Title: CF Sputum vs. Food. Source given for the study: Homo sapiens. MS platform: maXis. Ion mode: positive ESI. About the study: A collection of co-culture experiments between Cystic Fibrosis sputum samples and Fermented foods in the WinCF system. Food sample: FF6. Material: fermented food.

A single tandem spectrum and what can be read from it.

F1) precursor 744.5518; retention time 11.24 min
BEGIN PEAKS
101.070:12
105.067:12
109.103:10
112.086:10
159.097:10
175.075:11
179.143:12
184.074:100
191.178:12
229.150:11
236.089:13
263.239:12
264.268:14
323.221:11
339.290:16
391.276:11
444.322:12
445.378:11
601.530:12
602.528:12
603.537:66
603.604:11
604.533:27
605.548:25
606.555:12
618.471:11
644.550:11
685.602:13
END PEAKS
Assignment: Ion formula probably C41H79NO8P+. Class: Glycerophospholipids. (p = 0.82).
Assigned peaks: m/z 179.143 C12H19O+; m/z 184.074 C5H15NO4P+; m/z 264.268 C18H34N+; m/z 323.221 C19H31O4+; m/z 339.290 C21H39O3+; m/z 601.530 C36H74O4P+; m/z 602.528 C35H73NO4P+; m/z 603.537 C39H71O4+; m/z 604.533 C38H70NO4+
